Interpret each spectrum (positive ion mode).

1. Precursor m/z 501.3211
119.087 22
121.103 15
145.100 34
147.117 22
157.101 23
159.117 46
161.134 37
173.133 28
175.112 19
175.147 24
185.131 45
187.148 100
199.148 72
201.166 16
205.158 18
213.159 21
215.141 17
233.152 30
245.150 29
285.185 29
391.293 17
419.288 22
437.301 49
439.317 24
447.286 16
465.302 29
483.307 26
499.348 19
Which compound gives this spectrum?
Composition C30H45O6+; not identified further. A better scan would help confirm this. Eluted at 5.5 min.

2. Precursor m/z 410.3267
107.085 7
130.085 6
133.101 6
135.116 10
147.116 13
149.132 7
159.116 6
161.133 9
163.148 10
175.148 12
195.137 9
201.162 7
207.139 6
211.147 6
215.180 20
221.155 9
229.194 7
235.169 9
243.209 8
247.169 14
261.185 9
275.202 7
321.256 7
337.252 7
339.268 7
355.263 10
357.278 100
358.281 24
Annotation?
[M+NH4]+ of C24H40O4; a weak lead is ChenoDeoxyCholic acid, CC(CCC(=O)O)C1CCC2C3C(O)CC4CC(O)CCC4(C)C3CCC12C or something close to it. Class: Steroids and steroid derivatives. Eluted at 6.0 min.
Possible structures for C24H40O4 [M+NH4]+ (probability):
  Deoxycholic acid, CC(CCC(=O)O)C1CCC2C3CCC4CC(O)CCC4(C)C3CC(O)C12C, p=28%
  ChenoDeoxyCholic acid, CC(CCC(=O)O)C1CCC2C3C(O)CC4CC(O)CCC4(C)C3CCC12C, p=3%
  Hyodeoxycholic acid, CC(CCC(=O)O)C1CCC2C3CC(O)C4CC(O)CCC4(C)C3CCC12C, p=3%
  none of these, p=66%
Peak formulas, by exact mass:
  107.085 = C8H11+
  133.101 = C10H13+
  135.116 = C10H15+
  147.116 = C11H15+
  149.132 = C11H17+
  159.116 = C12H15+
  161.133 = C12H17+
  163.148 = C12H19+
  175.148 = C13H19+
  195.137 = C12H19O2+
  207.139 = C13H19O2+
  211.147 = C16H19+
  235.169 = C15H23O2+
  321.256 = C24H33+
  339.268 = C24H35O+
  357.278 = C24H37O2+

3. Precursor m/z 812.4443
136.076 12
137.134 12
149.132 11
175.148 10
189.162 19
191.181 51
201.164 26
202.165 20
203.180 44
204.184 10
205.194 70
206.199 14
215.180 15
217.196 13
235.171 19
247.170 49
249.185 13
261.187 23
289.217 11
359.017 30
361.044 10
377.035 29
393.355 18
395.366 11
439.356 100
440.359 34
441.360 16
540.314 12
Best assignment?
Likely formula C41H62O15 ([M+NH4]+, ion C41H66NO15+). Class: Prenol lipids. Eluted at 6.1 min.
Possible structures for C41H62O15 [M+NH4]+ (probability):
  Betavulgaroside IV, CC1(C)CCC2(C(=O)O)CCC3(C)C(=CCC4C5(C)CCC(OC6OC(C(=O)O)C(O)C(OC(OCC(=O)O)C(O)C(=O)O)C6O)C(C)(C)C5CCC43C)C2C1, p=48%
  CC1C(OC2OC(C(=O)O)C(O)C(O)C2OC2OC(C(=O)O)C(O)C(O)C2O)CCC2(C)C1CCC1(C)C2CC=C2C3CC(C)(C(=O)O)CCC3(C)CCC21C, p=9%
  none of these, p=43%
Peak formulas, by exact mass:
  149.132 = C11H17+
  175.148 = C13H19+
  201.164 = C15H21+
  203.180 = C15H23+
  205.194 = C15H25+
  215.180 = C16H23+
  249.185 = C16H25O2+
  289.217 = C19H29O2+
  377.035 = C13H13O13+
  395.366 = C29H47+
  439.356 = C30H47O2+

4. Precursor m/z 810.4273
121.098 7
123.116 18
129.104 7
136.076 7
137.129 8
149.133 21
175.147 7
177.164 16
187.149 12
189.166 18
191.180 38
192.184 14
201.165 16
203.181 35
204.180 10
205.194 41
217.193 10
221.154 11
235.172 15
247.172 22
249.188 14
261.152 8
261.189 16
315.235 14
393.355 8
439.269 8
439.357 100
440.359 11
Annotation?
Likely formula C41H60O15 ([M+NH4]+, ion C41H64NO15+). A better scan would help confirm this. Eluted at 6.2 min.
Possible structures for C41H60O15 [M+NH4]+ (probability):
  Betavulgaroside II, CC1(C)CCC2(C(=O)O)CCC3(C)C(=CCC4C5(C)CCC(OC6OC(C(=O)O)C7OC(O)(C(=O)O)C(OCC(=O)O)OC7C6O)C(C)(C)C5CCC43C)C2C1, p=22%
  C=C1CCC2(C(=O)O)CCC3(C)C(=CCC4C5(C)CCC(OC6OC(C(=O)O)C(O)C(O)C6OC6OC(C(=O)O)C(O)C(O)C6O)C(C)(C)C5CCC43C)C2C1 (in silico), p=3%
  none of these, p=75%
Peak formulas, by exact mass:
  123.116 = C9H15+
  175.147 = C13H19+
  177.164 = C13H21+
  191.180 = C14H23+
  205.194 = C15H25+
  221.154 = C14H21O2+
  439.269 = C24H39O7+
  439.357 = C30H47O2+

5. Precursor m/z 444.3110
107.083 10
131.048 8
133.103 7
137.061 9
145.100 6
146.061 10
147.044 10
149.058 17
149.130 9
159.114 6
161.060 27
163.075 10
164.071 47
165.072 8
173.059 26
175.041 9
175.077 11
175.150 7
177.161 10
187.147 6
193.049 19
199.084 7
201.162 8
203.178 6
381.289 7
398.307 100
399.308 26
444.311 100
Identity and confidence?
Best ion formula, uncertain: C27H42NO4+. A better scan would help confirm this. Eluted at 6.2 min.

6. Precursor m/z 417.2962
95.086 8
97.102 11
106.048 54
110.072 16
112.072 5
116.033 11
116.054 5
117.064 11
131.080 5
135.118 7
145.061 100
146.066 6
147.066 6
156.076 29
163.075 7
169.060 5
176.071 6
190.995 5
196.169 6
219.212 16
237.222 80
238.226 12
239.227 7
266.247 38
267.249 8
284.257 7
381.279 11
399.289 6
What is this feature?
Likely formula C21H40N2O6 ([M+H]+, ion C21H41N2O6+). Class: Carboxylic acids and derivatives. A better scan would help confirm this. Eluted at 6.3 min.
Possible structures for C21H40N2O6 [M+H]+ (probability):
  CCCCCCCCCCCCCC(O)CC(=O)NCC(=O)NC(CO)C(=O)O (in silico), p=13%
  CC(C)CCCCCCCCCCC(O)CC(=O)NCC(=O)NC(CO)C(=O)O (in silico), p=5%
  none of these, p=82%
Peak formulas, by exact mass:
  95.086 = C7H11+
  97.102 = C7H13+
  145.061 = C5H9N2O3+
  163.075 = C10H11O2+
  169.060 = C7H9N2O3+
  176.071 = C10H10NO2+
  196.169 = C12H22NO+
  237.222 = C16H29O+
  266.247 = C17H32NO+

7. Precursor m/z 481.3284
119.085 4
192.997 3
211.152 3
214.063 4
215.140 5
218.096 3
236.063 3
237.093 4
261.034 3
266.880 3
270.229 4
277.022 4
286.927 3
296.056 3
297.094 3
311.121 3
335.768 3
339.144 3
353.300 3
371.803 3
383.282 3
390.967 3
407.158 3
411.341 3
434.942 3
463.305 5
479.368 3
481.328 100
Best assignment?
Composition C29H46NaO4+; not identified further. This ion alone may not settle the call. Eluted at 6.3 min.

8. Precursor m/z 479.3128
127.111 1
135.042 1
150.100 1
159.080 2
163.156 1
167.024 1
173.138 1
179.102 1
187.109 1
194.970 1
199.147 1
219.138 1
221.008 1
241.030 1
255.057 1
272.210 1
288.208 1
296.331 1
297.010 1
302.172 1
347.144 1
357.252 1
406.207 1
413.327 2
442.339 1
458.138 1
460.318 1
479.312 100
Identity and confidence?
Best ion formula, uncertain: C29H44NaO4+. A better scan would help confirm this. Eluted at 6.4 min.

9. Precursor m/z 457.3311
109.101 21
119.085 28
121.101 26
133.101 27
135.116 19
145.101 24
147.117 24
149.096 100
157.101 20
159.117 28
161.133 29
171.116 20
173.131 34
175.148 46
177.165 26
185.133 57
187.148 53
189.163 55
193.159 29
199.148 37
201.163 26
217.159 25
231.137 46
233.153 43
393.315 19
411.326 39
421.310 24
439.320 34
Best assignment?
Likely formula C29H44O4 ([M+H]+, ion C29H45O4+). Eluted at 6.4 min.
Possible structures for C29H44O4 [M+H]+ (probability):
  30-Norhederagenin, C=C1CCC2(C(=O)O)CCC3(C)C(=CCC4C5(C)CCC(O)C(C)(CO)C5CCC43C)C2C1, p=11%
  CC(C)=CCCC1=C2C(CC3(C)C2CC(O)C2C4(C)CCC(O)C(C)C4CCC23C)OC1=O, p=4%
  none of these, p=85%
Peak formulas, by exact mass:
  109.101 = C8H13+
  119.085 = C9H11+
  121.101 = C9H13+
  133.101 = C10H13+
  135.116 = C10H15+
  145.101 = C11H13+
  147.117 = C11H15+
  149.096 = C10H13O+
  157.101 = C12H13+
  159.117 = C12H15+
  161.133 = C12H17+
  171.116 = C13H15+
  173.131 = C13H17+
  175.148 = C13H19+
  185.133 = C14H17+
  187.148 = C14H19+
  189.163 = C14H21+
  199.148 = C15H19+
  201.163 = C15H21+
  217.159 = C15H21O+
  231.137 = C15H19O2+
  233.153 = C15H21O2+
  393.315 = C28H41O+
  411.326 = C28H43O2+
  421.310 = C29H41O2+
  439.320 = C29H43O3+

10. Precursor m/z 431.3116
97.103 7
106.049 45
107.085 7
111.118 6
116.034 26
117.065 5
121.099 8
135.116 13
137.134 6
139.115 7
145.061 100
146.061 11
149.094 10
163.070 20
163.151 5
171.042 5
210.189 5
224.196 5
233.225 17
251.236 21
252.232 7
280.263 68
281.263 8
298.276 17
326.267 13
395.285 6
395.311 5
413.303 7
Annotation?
[M+H]+ of C22H42N2O6; a weak lead is N-3-hydroxy-13-methyl-hexadecanoyl glycyl-serine, CC(C)CCCCCCCCCCCC(O)CC(=O)NCC(=O)NC(CO)C(=O)O or something close to it. Class: Carboxylic acids and derivatives. Eluted at 6.5 min.
Possible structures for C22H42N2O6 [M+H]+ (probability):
  N-3-hydroxy-13-methyl-hexadecanoyl glycyl-serine, CC(C)CCCCCCCCCCCC(O)CC(=O)NCC(=O)NC(CO)C(=O)O, p=63%
  CCCCCCCCCCCCCCC(O)CC(=O)NCC(=O)NC(CO)C(=O)O (in silico), p=4%
  none of these, p=33%
Peak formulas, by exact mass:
  106.049 = C3H8NO3+
  107.085 = C8H11+
  116.034 = C4H6NO3+
  135.116 = C10H15+
  145.061 = C5H9N2O3+
  163.070 = C5H11N2O4+
  252.232 = C16H30NO+
  280.263 = C18H34NO+
  326.267 = C19H36NO3+

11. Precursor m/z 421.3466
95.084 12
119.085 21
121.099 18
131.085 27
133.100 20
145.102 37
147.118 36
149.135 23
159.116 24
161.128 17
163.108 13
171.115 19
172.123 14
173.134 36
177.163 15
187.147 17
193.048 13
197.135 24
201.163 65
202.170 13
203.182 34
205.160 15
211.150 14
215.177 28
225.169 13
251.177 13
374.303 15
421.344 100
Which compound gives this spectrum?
Best ion formula, uncertain: C30H45O+. Eluted at 6.5 min.

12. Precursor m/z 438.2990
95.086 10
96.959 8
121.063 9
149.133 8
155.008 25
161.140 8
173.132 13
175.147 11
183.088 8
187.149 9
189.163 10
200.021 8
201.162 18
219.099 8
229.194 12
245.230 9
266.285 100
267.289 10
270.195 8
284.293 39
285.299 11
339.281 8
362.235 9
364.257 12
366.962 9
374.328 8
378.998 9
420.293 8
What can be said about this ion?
Composition C21H45NO6P+; not identified further. A better scan would help confirm this. Eluted at 6.7 min.

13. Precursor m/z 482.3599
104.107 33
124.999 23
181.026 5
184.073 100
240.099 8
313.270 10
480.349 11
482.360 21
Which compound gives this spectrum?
Probably LPC O-16:0, C24H52NO6P, as [M+H]+. Eluted at 6.8 min.
Peak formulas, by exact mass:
  104.107 = C5H14NO+
  124.999 = C2H6O4P+
  181.026 = C5H10O5P+
  184.073 = C5H15NO4P+
  240.099 = C8H19NO5P+
  482.360 = precursor

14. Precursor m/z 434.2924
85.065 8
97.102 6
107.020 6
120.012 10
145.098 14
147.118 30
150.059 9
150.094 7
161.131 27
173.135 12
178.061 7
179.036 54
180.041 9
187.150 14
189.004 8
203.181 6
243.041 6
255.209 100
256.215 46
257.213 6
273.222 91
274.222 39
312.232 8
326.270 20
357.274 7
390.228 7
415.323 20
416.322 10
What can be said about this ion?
Composition C22H44NO5S+; not identified further. A better scan would help confirm this. Eluted at 7.0 min.

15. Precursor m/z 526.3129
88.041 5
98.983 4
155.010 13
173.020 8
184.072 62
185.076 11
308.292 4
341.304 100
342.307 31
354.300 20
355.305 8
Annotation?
Tentatively the lipid LPS 18:0 (C24H48NO9P, [M+H]+). Eluted at 7.1 min.
Peak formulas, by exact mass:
  98.983 = H4O4P+
  155.010 = C3H8O5P+
  184.072 = C5H15NO4P+
  341.304 = C21H41O3+
  354.300 = C21H40NO3+

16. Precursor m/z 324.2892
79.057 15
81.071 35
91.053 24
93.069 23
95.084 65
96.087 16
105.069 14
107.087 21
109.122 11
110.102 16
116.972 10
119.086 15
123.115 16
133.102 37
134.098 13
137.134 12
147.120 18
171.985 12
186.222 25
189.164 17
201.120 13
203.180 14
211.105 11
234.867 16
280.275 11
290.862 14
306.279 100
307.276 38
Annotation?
Composition C20H38NO2+; not identified further. Eluted at 7.1 min.

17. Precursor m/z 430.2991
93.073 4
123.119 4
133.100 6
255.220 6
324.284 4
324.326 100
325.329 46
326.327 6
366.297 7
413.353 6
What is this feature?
Likely formula C23H43NO4S ([M+H]+, ion C23H44NO4S+). Class: Carboxylic acids and derivatives. A better scan would help confirm this. Eluted at 7.1 min.
Peak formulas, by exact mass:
  324.326 = C21H42NO+

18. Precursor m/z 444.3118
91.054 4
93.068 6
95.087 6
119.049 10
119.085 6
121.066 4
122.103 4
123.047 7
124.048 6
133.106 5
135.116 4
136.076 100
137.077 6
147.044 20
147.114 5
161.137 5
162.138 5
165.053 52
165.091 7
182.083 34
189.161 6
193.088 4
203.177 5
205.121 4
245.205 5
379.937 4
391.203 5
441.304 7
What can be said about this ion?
Likely formula C27H41NO4 ([M+H]+, ion C27H42NO4+). Class: Carboxylic acids and derivatives. Eluted at 7.3 min.
Peak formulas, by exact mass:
  91.054 = C7H7+
  119.049 = C8H7O+
  119.085 = C9H11+
  135.116 = C10H15+
  136.076 = C8H10NO+
  147.044 = C9H7O2+
  165.091 = C10H13O2+
  205.121 = C13H17O2+

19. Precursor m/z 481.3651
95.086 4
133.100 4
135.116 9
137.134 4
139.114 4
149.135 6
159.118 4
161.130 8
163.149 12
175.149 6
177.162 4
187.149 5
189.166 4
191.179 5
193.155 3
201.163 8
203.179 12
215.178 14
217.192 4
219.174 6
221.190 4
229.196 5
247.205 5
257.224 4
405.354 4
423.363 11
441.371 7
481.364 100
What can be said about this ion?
Likely formula C30H50O3 ([M+Na]+, ion C30H50NaO3+). Eluted at 7.3 min.
Peak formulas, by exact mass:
  95.086 = C7H11+
  133.100 = C10H13+
  135.116 = C10H15+
  175.149 = C13H19+
  191.179 = C14H23+
  193.155 = C11H22NaO+
  201.163 = C15H21+
  203.179 = C15H23+
  219.174 = C15H23O+
  221.190 = C15H25O+
  247.205 = C17H27O+
  423.363 = C30H47O+
  481.364 = precursor

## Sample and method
Species: Mus musculus
Mass spectrometer: impact
Study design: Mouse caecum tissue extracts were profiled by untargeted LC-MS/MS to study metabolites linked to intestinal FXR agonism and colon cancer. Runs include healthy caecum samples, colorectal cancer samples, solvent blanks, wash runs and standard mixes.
Sample metadata: method: C18 RP-UHPLC, Bruker Maxis Impact, positive ESI; extract: methanol-water (1:1); material: caecum tissue; health: healthy
Study: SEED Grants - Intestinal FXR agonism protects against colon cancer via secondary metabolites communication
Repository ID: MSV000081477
